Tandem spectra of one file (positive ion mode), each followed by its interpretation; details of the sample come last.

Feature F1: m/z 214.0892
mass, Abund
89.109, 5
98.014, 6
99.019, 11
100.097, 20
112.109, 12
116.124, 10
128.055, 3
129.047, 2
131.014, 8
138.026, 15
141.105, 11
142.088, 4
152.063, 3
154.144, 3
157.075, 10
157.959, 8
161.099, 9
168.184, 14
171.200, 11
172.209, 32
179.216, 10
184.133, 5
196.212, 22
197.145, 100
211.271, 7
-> Ion formula probably C10H16NO2S+. Much of the strong signal is not assigned to this ion. RT 99 s.

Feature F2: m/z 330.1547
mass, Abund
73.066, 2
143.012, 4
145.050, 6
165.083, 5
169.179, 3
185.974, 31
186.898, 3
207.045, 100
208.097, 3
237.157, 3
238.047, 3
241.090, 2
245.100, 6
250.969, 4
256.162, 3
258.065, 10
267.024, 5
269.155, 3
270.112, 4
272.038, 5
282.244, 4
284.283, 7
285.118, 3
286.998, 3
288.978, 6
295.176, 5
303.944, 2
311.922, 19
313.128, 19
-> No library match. Formula: undetermined. Neutral losses: NH3 to 313.128. By mass alone: 145.050 C7H5N4+. RT 117 s.

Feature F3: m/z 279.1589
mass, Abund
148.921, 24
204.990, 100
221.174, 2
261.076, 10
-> Ion formula C16H23O4+; adduct and structure open. This scan alone may not settle the call. Much of the strong signal is not assigned to this ion. RT 120 s.

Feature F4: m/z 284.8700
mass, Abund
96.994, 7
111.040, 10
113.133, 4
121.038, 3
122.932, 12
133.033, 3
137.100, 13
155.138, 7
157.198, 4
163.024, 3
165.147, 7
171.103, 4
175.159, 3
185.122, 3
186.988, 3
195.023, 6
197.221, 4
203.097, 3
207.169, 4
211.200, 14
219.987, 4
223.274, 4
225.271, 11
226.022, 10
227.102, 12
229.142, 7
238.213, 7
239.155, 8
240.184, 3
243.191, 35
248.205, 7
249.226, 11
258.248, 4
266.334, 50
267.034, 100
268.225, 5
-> Reads as inorganic or metal-containing ion. This scan alone may not settle the call. Estimated probability 0.78. RT 124 s.

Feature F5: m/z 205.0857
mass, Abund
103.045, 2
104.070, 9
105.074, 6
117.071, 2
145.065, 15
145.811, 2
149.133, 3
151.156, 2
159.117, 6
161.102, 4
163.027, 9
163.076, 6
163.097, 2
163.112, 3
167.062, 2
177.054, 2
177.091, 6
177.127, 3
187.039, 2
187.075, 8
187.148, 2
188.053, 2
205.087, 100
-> Ion formula C12H13O3+; adduct and structure open. RT 133 s.

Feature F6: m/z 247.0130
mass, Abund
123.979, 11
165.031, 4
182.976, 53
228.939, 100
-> Reads as inorganic or metal-containing ion. Estimated probability 0.65. RT 137 s.

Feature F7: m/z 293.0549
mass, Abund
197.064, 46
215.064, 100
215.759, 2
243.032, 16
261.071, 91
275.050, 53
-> Reads as inorganic or metal-containing ion. This scan alone may not settle the call. Estimated probability 0.78. RT 138 s.

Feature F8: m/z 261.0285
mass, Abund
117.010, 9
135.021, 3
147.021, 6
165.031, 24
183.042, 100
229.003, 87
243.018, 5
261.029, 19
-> Reads as metal adduct ion. Estimated probability 0.72. RT 139 s.

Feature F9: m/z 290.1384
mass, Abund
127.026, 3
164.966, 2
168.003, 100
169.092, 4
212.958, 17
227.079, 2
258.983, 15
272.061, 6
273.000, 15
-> Ion formula C16H20NO4+; adduct and structure open. This scan alone may not settle the call. Much of the strong signal is not assigned to this ion. RT 148 s.

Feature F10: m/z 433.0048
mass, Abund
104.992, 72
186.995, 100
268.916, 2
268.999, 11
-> Likely salt cluster ion: C10H15O10Na6+. Estimated probability 0.87. RT 161 s.

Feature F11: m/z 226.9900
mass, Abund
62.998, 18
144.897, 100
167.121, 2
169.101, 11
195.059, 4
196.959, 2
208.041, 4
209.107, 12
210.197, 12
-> Reads as inorganic or metal-containing ion. This scan alone may not settle the call. Estimated probability 0.78. RT 162 s.

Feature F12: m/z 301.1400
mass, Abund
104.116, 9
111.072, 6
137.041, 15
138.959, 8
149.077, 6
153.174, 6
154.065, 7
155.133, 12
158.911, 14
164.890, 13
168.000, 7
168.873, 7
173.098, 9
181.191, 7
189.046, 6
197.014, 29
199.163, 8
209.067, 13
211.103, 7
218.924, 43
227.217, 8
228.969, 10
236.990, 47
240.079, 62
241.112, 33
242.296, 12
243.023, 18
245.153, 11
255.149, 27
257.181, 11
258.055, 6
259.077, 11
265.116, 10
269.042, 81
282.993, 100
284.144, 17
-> Ion formula probably C16H22NaO4+. This scan alone may not settle the call. Much of the strong signal is not assigned to this ion. RT 164 s.

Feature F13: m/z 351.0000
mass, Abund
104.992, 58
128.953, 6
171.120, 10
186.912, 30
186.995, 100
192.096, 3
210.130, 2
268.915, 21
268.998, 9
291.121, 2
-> Likely salt cluster ion: C8H12O8Na5+. Estimated probability 0.97. RT 167 s.

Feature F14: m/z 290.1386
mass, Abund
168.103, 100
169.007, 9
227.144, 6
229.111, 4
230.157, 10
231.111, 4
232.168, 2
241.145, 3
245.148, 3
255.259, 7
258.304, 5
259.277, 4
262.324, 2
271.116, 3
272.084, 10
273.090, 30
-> Ion formula probably C16H20NO4+. This scan alone may not settle the call. RT 169 s.

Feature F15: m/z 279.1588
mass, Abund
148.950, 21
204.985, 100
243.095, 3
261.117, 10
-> Ion formula C16H23O4+; adduct and structure open. This scan alone may not settle the call. Much of the strong signal is not assigned to this ion. RT 180 s.

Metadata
Instrument: LTQ Velos ETD
Run type: pooled QC
Method: LC-MS/MS lipidomics positive mode
Study: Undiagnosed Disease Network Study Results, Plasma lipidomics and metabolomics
